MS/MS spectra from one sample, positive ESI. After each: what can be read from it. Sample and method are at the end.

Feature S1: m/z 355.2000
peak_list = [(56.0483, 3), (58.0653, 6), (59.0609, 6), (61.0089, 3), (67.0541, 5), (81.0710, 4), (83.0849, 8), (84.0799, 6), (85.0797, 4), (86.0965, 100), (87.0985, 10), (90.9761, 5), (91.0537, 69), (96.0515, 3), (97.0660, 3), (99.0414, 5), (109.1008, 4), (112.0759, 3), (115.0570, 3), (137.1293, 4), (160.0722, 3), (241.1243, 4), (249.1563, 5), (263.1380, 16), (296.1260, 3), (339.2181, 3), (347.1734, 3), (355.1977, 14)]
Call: Small ions: 91.0537 C7H7+, 86.0965 C5H12N+, 84.0799 C5H10N+, 83.0849 C6H11+, 59.0609 C2H7N2+, 58.0653 C3H8N+. Eluted at 1440 s.

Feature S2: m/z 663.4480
peak_list = [(60.0629, 9), (143.0878, 7), (193.0711, 6), (247.8276, 7), (251.0459, 11, "C12H12O4P+"), (303.0854, 7), (307.1093, 5), (327.0792, 6), (327.1926, 7), (345.1364, 5), (346.0128, 5), (376.9419, 8), (383.1362, 6), (384.1360, 9), (404.9214, 8), (437.1910, 5), (439.2057, 100, "C26H32O4P+"), (440.2047, 19), (463.2269, 10), (495.2662, 72, "C30H40O4P+ (C12H24 lost)"), (496.2686, 42), (512.1301, 7), (551.3398, 12), (552.3270, 8), (607.3873, 28, "C38H56O4P+ (C4H8 lost)"), (608.4066, 10), (647.6284, 7), (663.4577, 47, "C42H64O4P+ precursor")]
Call: [M+H]+ of C42H63O4P, probably Tris(2,4-di-tert-butylphenyl)phosphate, CC(C)(C)c1ccc(OP(=O)(Oc2ccc(C(C)(C)C)cc2C(C)(C)C)Oc2ccc(C(C)(C)C)cc2C(C)(C)C)c(C(C)(C)C)c1. This scan alone may not settle the call. Confidence 0.77. Eluted at 1438 s.
Ranked candidates for C42H63O4P [M+H]+: Tris(2,4-di-tert-butylphenyl)phosphate, CC(C)(C)c1ccc(OP(=O)(Oc2ccc(C(C)(C)C)cc2C(C)(C)C)Oc2ccc(C(C)(C)C)cc2C(C)(C)C)c(C(C)(C)C)c1, p=77% | tris(3,5-ditert-butylphenyl) phosphate, CC(C)(C)c1cc(OP(=O)(Oc2cc(C(C)(C)C)cc(C(C)(C)C)c2)Oc2cc(C(C)(C)C)cc(C(C)(C)C)c2)cc(C(C)(C)C)c1, p=3% | none of these, p=20%

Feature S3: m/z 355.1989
peak_list = [(59.0599, 4, "C2H7N2+"), (59.0775, 4), (70.0604, 4), (83.0492, 4, "C5H7O+"), (84.0812, 14, "C5H10N+"), (85.0646, 4, "C5H9O+"), (86.0971, 100, "C5H12N+"), (87.0989, 13), (91.0542, 68, "C7H7+"), (92.0573, 9), (93.0763, 6), (100.0742, 5), (103.0140, 3), (109.0993, 4), (112.0738, 4), (115.0371, 4), (123.1163, 2), (125.0592, 3), (133.0882, 4), (160.0748, 4, "C10H10NO+ (C11H17NO2 lost)"), (178.0878, 5), (201.0989, 3), (218.9207, 8), (247.1441, 2), (262.0676, 2), (263.1378, 8, "C14H19N2O3+ (C7H8 lost)"), (296.1536, 3), (311.2069, 3)]
Call: Best ion formula, uncertain: C21H27N2O3+. This scan alone may not settle the call. Confidence 0.84. Eluted at 1427 s.

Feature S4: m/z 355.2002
peak_list = [(70.0651, 4, "C4H8N+"), (84.0804, 11, "C5H10N+"), (85.9845, 4), (86.0967, 100, "C5H12N+"), (87.1004, 9), (90.9757, 5), (91.0534, 72, "C7H7+"), (91.9807, 3), (92.0560, 12), (111.1188, 5), (124.0748, 3), (129.0691, 3), (137.0579, 3), (158.9612, 4), (160.0802, 3), (162.0542, 3), (165.0533, 4, "C9H9O3+ (C12H18N2 lost)"), (179.0902, 7), (193.0787, 4), (239.1292, 4), (247.1428, 9, "C14H19N2O2+ (C7H8O lost)"), (251.1398, 4), (263.0354, 4), (263.1374, 14, "C14H19N2O3+ (C7H8 lost)"), (264.1395, 4), (264.2298, 5), (337.2375, 4), (355.2036, 30, "C21H27N2O3+ precursor")]
Call: Best ion formula, uncertain: C21H27N2O3+. This scan alone may not settle the call. Confidence 0.81. Eluted at 1428 s.

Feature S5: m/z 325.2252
peak_list = [(45.0368, 6), (46.0682, 4), (56.0491, 8, "C3H6N+"), (59.0655, 5), (67.0543, 4), (86.0959, 62, "C5H12N+"), (86.1176, 4), (87.1018, 4), (90.9757, 4), (91.0540, 100, "C7H7+ benzyl/tropylium"), (92.0563, 5), (98.9048, 2), (98.9840, 37), (105.0723, 5), (109.1021, 3), (111.1201, 3), (116.9952, 4), (164.1027, 4), (169.0980, 4), (175.1084, 4), (176.0078, 3), (189.0911, 3), (223.1113, 4, "C16H15O+ (C5H14N2 lost)"), (224.0554, 3), (233.1658, 23, "C14H21N2O+ (C7H8 lost)"), (234.1704, 4), (263.1292, 5), (325.2218, 9)]
Call: [M]+ of C21H29N2O, probably Denatonium, CC[N+](CC)(CC(=O)Nc1c(C)cccc1C)Cc1ccccc1. Confidence 0.87. Eluted at 1440 s.
Ranked candidates for C21H29N2O [M]+: Denatonium, CC[N+](CC)(CC(=O)Nc1c(C)cccc1C)Cc1ccccc1, p=87% | none of these, p=13%

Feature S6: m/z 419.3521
peak_list = [(58.0723, 4), (71.0849, 6, "C5H11+"), (80.9488, 8), (81.0686, 5, "C6H9+"), (85.1011, 15, "C6H13+"), (90.9763, 9), (105.0685, 3), (107.0260, 4), (107.0489, 100, "C7H7O+"), (108.0539, 10), (122.0683, 7), (122.1047, 5), (125.1059, 8), (127.1502, 4), (139.1140, 6), (149.0222, 19), (149.0594, 35, "C9H9O2+"), (150.0652, 8), (167.0709, 7, "C9H11O3+"), (216.9246, 8), (226.9928, 3), (295.0157, 4), (419.3556, 5, "C27H47O3+ precursor")]
Call: Best ion formula, uncertain: C27H47O3+. This scan alone may not settle the call. Confidence 0.87. Eluted at 1429 s.
Ranked candidates for C27H46O3 [M+H]+: octadecyl 3-(4-hydroxyphenyl)propanoate, CCCCCCCCCCCCCCCCCCOC(=O)CCc1ccc(O)cc1, p=11% | nonadecyl 2-(4-hydroxyphenyl)acetate, CCCCCCCCCCCCCCCCCCCOC(=O)Cc1ccc(O)cc1, p=5% | 3-(4-hydroxyphenyl)propyl octadecanoate, CCCCCCCCCCCCCCCCCC(=O)OCCCc1ccc(O)cc1, p=4% | none of these, p=80%

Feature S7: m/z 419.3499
peak_list = [(57.0692, 22, "C4H9+"), (71.0860, 26, "C5H11+"), (74.0639, 8), (77.0383, 8, "C6H5+"), (79.0526, 6), (85.0279, 9, "C4H5O2+"), (85.1018, 9, "C6H13+"), (107.0496, 100, "C7H7O+"), (108.0494, 19), (121.0283, 6, "C7H5O2+"), (121.0650, 16, "C8H9O+"), (127.1535, 4), (149.0235, 22), (149.0591, 12, "C9H9O2+"), (150.0263, 4), (167.0697, 5, "C9H11O3+"), (168.0747, 5), (168.0921, 5), (216.9205, 14), (226.9535, 5), (281.9453, 5), (323.1476, 3), (354.1728, 5), (361.1012, 5), (382.2051, 5), (383.3233, 4)]
Call: Tentatively octadecyl 3-(4-hydroxyphenyl)propanoate, CCCCCCCCCCCCCCCCCCOC(=O)CCc1ccc(O)cc1 or a related isomer (C27H46O3, [M+H]+). Confidence 0.60. Eluted at 1415 s.
Ranked candidates for C27H46O3 [M+H]+: octadecyl 3-(4-hydroxyphenyl)propanoate, CCCCCCCCCCCCCCCCCCOC(=O)CCc1ccc(O)cc1, p=60% | 3-(4-octadecoxyphenyl)propanoic acid, CCCCCCCCCCCCCCCCCCOc1ccc(CCC(=O)O)cc1, p=5% | none of these, p=35%

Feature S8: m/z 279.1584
peak_list = [(57.0712, 12), (65.0563, 7), (67.0688, 9), (69.0684, 7), (77.0373, 6, "C6H5+"), (81.0687, 5, "C6H9+ (C10H14O4 lost)"), (94.0726, 7), (95.0876, 7), (97.1022, 7, "C7H13+ (C9H10O4 lost)"), (110.1024, 6), (121.0286, 11, "C7H5O2+ (C9H18O2 lost)"), (121.0767, 6), (133.0989, 5), (137.0956, 6, "C9H13O+ (C7H10O3 lost)"), (142.0746, 7), (144.0810, 6), (149.0228, 100, "C8H5O3+ (C8H18O lost)"), (149.1189, 5), (150.0551, 11), (151.0295, 6), (158.0539, 7), (159.0540, 7), (165.1006, 7), (169.1224, 9, "C10H17O2+ (C6H6O2 lost)"), (171.1164, 7, "C13H15+ (C3H8O4 lost)"), (205.0874, 7), (221.2236, 11), (233.1328, 6)]
Call: Ion C16H23O4+, likely [M+H]+ of C16H22O4; structure open. Likely class: Benzene and substituted derivatives. Confidence 0.90. Eluted at 1416 s.
Ranked candidates for C16H22O4 [M+H]+: Dibutyl phthalate, CCCCOC(=O)c1ccccc1C(=O)OCCCC, p=26% | Diisobutyl phthalate, CC(C)COC(=O)c1ccccc1C(=O)OCC(C)C, p=8% | O=C1CCC2(CC1)OOC1(O2)C2CC3CC(C2)CC1C3, p=8% | Butyl isobutyl phthalate, CCCCOC(=O)c1ccccc1C(=O)OCC(C)C, p=4% | none of these, p=54%

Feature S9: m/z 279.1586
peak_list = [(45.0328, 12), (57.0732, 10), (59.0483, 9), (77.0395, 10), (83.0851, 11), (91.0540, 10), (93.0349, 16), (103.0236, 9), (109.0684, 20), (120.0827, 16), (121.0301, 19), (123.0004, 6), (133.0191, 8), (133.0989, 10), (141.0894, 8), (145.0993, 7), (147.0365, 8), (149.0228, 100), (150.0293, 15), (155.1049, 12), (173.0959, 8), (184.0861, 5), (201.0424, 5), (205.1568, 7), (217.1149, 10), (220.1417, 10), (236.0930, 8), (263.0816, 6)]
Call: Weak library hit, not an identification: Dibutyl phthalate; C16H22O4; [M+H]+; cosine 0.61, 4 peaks. Small ions: 91.0540 C7H7+, 83.0851 C6H11+, 77.0395 C6H5+, 59.0483 C3H7O+, 45.0328 C2H5O+. Eluted at 1432 s.

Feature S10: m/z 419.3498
peak_list = [(57.0691, 17, "C4H9+"), (71.0847, 5, "C5H11+"), (77.0380, 5, "C6H5+"), (79.0527, 4), (80.9489, 3), (85.1001, 13, "C6H13+"), (97.0655, 4), (102.0911, 5), (106.9742, 5), (107.0492, 100, "C7H7O+"), (109.1001, 2), (121.0657, 11, "C8H9O+"), (127.1456, 3), (149.0218, 16), (149.0608, 20), (151.0273, 3), (181.0933, 3), (216.9200, 3), (223.0554, 5), (223.0757, 5), (223.1176, 2), (226.9482, 5), (311.1235, 3), (322.2497, 3), (375.2166, 2), (383.1739, 4)]
Call: Ion C27H47O3+, likely [M+H]+ of C27H46O3; structure open. Confidence 0.95. Eluted at 1415 s.
Ranked candidates for C27H46O3 [M+H]+: octadecyl 3-(4-hydroxyphenyl)propanoate, CCCCCCCCCCCCCCCCCCOC(=O)CCc1ccc(O)cc1, p=29% | none of these, p=71%

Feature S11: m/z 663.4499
peak_list = [(90.9785, 8), (151.0739, 8), (158.9662, 6), (214.9616, 10), (215.0619, 9), (226.9509, 12), (243.9417, 10), (256.9323, 6), (260.9499, 8), (301.1203, 7), (307.1095, 8), (360.2059, 7), (363.1823, 6), (383.1350, 18), (439.2036, 47, "C26H32O4P+"), (439.2682, 6), (440.2045, 11), (441.2008, 11), (444.9415, 11), (445.1726, 8), (495.2647, 100, "C30H40O4P+ (C12H24 lost)"), (496.2634, 33), (497.2655, 8), (551.3308, 11, "C34H48O4P+ (C8H16 lost)"), (552.3209, 12), (607.3926, 19, "C38H56O4P+ (C4H8 lost)"), (608.3921, 9), (663.4589, 32, "C42H64O4P+ precursor")]
Call: Ion C42H64O4P+, likely [M+H]+ of C42H63O4P; structure open. This scan alone may not settle the call. Confidence 0.78. Eluted at 1425 s.
Ranked candidates for C42H63O4P [M+H]+: Tris(2,4-di-tert-butylphenyl)phosphate, CC(C)(C)c1ccc(OP(=O)(Oc2ccc(C(C)(C)C)cc2C(C)(C)C)Oc2ccc(C(C)(C)C)cc2C(C)(C)C)c(C(C)(C)C)c1, p=19% | tris(2,3-ditert-butylphenyl) phosphate, CC(C)(C)c1cccc(OP(=O)(Oc2cccc(C(C)(C)C)c2C(C)(C)C)Oc2cccc(C(C)(C)C)c2C(C)(C)C)c1C(C)(C)C, p=4% | tris(2,6-ditert-butylphenyl) phosphate, CC(C)(C)c1cccc(C(C)(C)C)c1OP(=O)(Oc1c(C(C)(C)C)cccc1C(C)(C)C)Oc1c(C(C)(C)C)cccc1C(C)(C)C, p=3% | none of these, p=74%

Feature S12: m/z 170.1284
peak_list = [(45.0215, 7), (46.0369, 6), (53.0359, 9), (57.0461, 5), (59.0605, 19, "C2H7N2+ (C6H9NO lost)"), (68.0521, 15), (69.0692, 18, "C5H9+ (C3H7N3O lost)"), (70.0651, 25, "C4H8N+ (C4H8N2O lost)"), (81.0765, 8), (83.0586, 11), (89.0604, 13), (93.0567, 7), (95.0850, 11, "C7H11+ (CH5N3O lost)"), (97.1014, 13, "C7H13+ (CH3N3O lost)"), (109.0629, 26, "C5H7N3+•"), (109.0999, 16), (111.0911, 100, "C6H11N2+ (C2H5NO lost)"), (112.0777, 7), (112.1109, 6, "C7H14N+ (CH2N2O lost)"), (123.0784, 17, "C6H9N3+•"), (123.1138, 9), (135.0885, 6), (151.0418, 10), (170.1290, 6, "C8H16N3O+ precursor")]
Call: Ion C8H16N3O+, likely [M+H]+ of C8H15N3O; structure open. This scan alone may not settle the call. Confidence 0.77. Eluted at 1418 s.

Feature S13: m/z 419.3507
peak_list = [(45.0350, 9), (57.0695, 15, "C4H9+"), (59.0624, 22), (59.0765, 10), (71.0847, 17, "C5H11+"), (85.1045, 4), (90.9795, 18), (95.0487, 10, "C6H7O+"), (99.0418, 6), (104.9918, 9), (107.0485, 100, "C7H7O+"), (108.0523, 21), (119.1005, 6), (149.0234, 44), (149.0585, 60, "C9H9O2+"), (150.0283, 15), (150.0659, 6), (161.0938, 11), (167.0701, 14, "C9H11O3+"), (179.0725, 7), (226.9516, 6), (270.1463, 6), (275.0878, 8), (283.1345, 7), (303.1644, 7), (321.1599, 6), (335.1515, 5), (343.2903, 7)]
Call: Best ion formula, uncertain: C27H47O3+. This scan alone may not settle the call. Confidence 0.87. Eluted at 1428 s.
Ranked candidates for C27H46O3 [M+H]+: octadecyl 3-(4-hydroxyphenyl)propanoate, CCCCCCCCCCCCCCCCCCOC(=O)CCc1ccc(O)cc1, p=11% | nonadecyl 2-(4-hydroxyphenyl)acetate, CCCCCCCCCCCCCCCCCCCOC(=O)Cc1ccc(O)cc1, p=5% | 3-(4-hydroxyphenyl)propyl octadecanoate, CCCCCCCCCCCCCCCCCC(=O)OCCCc1ccc(O)cc1, p=4% | none of these, p=80%

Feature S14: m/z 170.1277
peak_list = [(55.0547, 9, "C4H7+ (C4H9N3O lost)"), (57.0696, 11, "C4H9+ (C4H7N3O lost)"), (69.0951, 16), (70.0658, 43, "C4H8N+ (C4H8N2O lost)"), (77.0390, 15, "C6H5+ (C2H11N3O lost)"), (79.0539, 9, "C6H7+ (C2H9N3O lost)"), (81.0693, 21, "C6H9+ (C2H7N3O lost)"), (84.9955, 6), (107.0859, 10), (109.0638, 22, "C7H9O+ (CH7N3 lost)"), (109.0985, 5), (111.0920, 100, "C6H11N2+ (C2H5NO lost)"), (112.0952, 18), (128.0566, 9)]
Call: Ion C8H16N3O+, likely [M+H]+ of C8H15N3O; structure open. Confidence 0.70. Eluted at 1415 s.
Ranked candidates for C8H15N3O [M+H]+: 1-(3-amino-3,8-diazabicyclo[3.2.1]octan-8-yl)ethanone, CC(=O)N1C2CCC1CN(N)C2, p=9% | N#CCC(NN)C1CCC(O)C1 (in silico), p=4% | N#CCC(NN)C1CCCC1O (in silico), p=3% | none of these, p=84%

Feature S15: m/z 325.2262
peak_list = [(57.0694, 4), (80.9495, 3), (83.0470, 6), (84.0822, 13), (86.0959, 49, "C5H12N+"), (86.1135, 6), (87.0989, 6), (91.0543, 100, "C7H7+ benzyl/tropylium"), (92.0574, 10), (98.9839, 33), (111.0438, 6), (116.9961, 5), (119.0823, 6), (123.0781, 5), (125.1000, 3), (148.1108, 5, "C10H14N+ (C11H15NO lost)"), (153.0666, 5), (173.0644, 3), (207.0240, 4), (233.1659, 31, "C14H21N2O+ (C7H8 lost)"), (234.1668, 10), (289.1635, 5), (309.1858, 5), (325.2296, 19, "C21H29N2O+ precursor")]
Call: [M]+ of C21H29N2O, probably Denatonium, CC[N+](CC)(CC(=O)Nc1c(C)cccc1C)Cc1ccccc1. This scan alone may not settle the call. Confidence 0.84. Eluted at 1427 s.
Ranked candidates for C21H29N2O [M]+: Denatonium, CC[N+](CC)(CC(=O)Nc1c(C)cccc1C)Cc1ccccc1, p=84% | none of these, p=16%

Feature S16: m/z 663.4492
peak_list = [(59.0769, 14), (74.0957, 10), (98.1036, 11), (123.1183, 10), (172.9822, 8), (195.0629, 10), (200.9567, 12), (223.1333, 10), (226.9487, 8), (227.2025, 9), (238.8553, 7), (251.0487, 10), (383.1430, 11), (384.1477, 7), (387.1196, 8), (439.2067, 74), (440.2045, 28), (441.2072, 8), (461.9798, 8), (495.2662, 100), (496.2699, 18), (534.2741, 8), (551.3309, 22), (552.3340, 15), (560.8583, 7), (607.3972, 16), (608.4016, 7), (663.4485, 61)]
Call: Ion formula C42H64O4P+; adduct and structure open. This scan alone may not settle the call. Eluted at 1438 s.

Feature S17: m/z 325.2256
peak_list = [(58.0656, 4, "C3H8N+"), (61.0112, 7), (61.0206, 5), (69.0700, 5, "C5H9+"), (84.0814, 9, "C5H10N+"), (86.0965, 64, "C5H12N+"), (87.0449, 5), (87.0965, 6), (91.0539, 100, "C7H7+ benzyl/tropylium"), (91.0842, 4), (92.0559, 9), (98.9831, 24), (105.0434, 3), (107.0869, 5), (116.9955, 5), (148.1111, 5, "C10H14N+ (C11H15NO lost)"), (152.0597, 4), (157.0826, 9), (174.9927, 4), (233.1662, 32), (236.1325, 3), (240.9635, 3), (243.1415, 3), (245.0185, 4), (267.2468, 4), (307.2656, 3), (308.1400, 4), (325.2245, 11, "C21H29N2O+ precursor")]
Call: [M]+ of C21H29N2O, probably Denatonium, CC[N+](CC)(CC(=O)Nc1c(C)cccc1C)Cc1ccccc1. Likely class: Carboxylic acids and derivatives. Confidence 0.87. Eluted at 1415 s.
Ranked candidates for C21H29N2O [M]+: Denatonium, CC[N+](CC)(CC(=O)Nc1c(C)cccc1C)Cc1ccccc1, p=87% | none of these, p=13%

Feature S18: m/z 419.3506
peak_list = [(57.0700, 16, "C4H9+"), (60.0807, 5), (71.0873, 5), (85.1007, 8, "C6H13+"), (89.0589, 6), (90.9762, 5), (99.0439, 3), (107.0489, 100, "C7H7O+"), (107.0818, 8), (108.0537, 11), (109.0631, 4), (116.0365, 5), (121.0641, 11, "C8H9O+"), (128.8716, 5), (149.0247, 17), (149.0596, 41, "C9H9O2+"), (150.0649, 5), (167.0720, 9), (197.2272, 4), (205.1945, 5, "C15H25+"), (226.9486, 13), (255.0024, 4), (272.0164, 4), (304.9316, 4), (383.2853, 3), (403.3939, 3)]
Call: Ion C27H47O3+, likely [M+H]+ of C27H46O3; structure open. This scan alone may not settle the call. Confidence 0.91. Eluted at 1414 s.
Ranked candidates for C27H46O3 [M+H]+: octadecyl 3-(4-hydroxyphenyl)propanoate, CCCCCCCCCCCCCCCCCCOC(=O)CCc1ccc(O)cc1, p=18% | octadecyl 3-(2-hydroxyphenyl)propanoate, CCCCCCCCCCCCCCCCCCOC(=O)CCc1ccccc1O, p=10% | decyl 3-(3,5-ditert-butyl-4-hydroxyphenyl)propanoate, CCCCCCCCCCOC(=O)CCc1cc(C(C)(C)C)c(O)c(C(C)(C)C)c1, p=3% | 3-(4-octadecoxyphenyl)propanoic acid, CCCCCCCCCCCCCCCCCCOc1ccc(CCC(=O)O)cc1, p=3% | none of these, p=66%

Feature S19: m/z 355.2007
peak_list = [(56.0494, 8, "C3H6N+"), (59.0602, 4, "C2H7N2+"), (63.0087, 4, "CH3O3+"), (80.9474, 6), (84.0806, 17, "C5H10N+"), (86.0961, 100, "C5H12N+"), (87.0998, 15), (89.9412, 5), (91.0540, 88, "C7H7+"), (94.0719, 5), (99.1163, 7, "C7H15+"), (111.1147, 4), (116.9404, 3), (119.0844, 7, "C9H11+"), (122.1032, 5), (134.0569, 5), (150.1384, 6), (160.0448, 5), (160.0800, 5), (167.0267, 4), (178.0842, 8), (190.0848, 4), (215.0812, 4), (247.1437, 8, "C14H19N2O2+ (C7H8O lost)"), (249.1592, 3), (263.1395, 12, "C14H19N2O3+ (C7H8 lost)"), (296.3365, 6), (355.2009, 19, "C21H27N2O3+ precursor")]
Call: Best ion formula, uncertain: C21H27N2O3+. This scan alone may not settle the call. Confidence 0.81. Eluted at 1427 s.

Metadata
Source: Nepenthes x ventrata
Acquired on: Bruker Daltonics maXis series
Preparation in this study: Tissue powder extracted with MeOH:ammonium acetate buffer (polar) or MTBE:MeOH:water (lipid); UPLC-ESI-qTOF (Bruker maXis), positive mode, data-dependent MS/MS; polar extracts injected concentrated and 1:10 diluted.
Time: 0 h
Material: leaf blade
Treatment: untreated (no prey)
Extract: non-polar (MTBE)
Method: diluted 1:10 injection, positive mode
Title: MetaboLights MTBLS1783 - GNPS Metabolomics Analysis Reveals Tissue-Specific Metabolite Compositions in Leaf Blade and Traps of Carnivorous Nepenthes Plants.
Tags: GNPS Metabolomics MetaboLights
MassIVE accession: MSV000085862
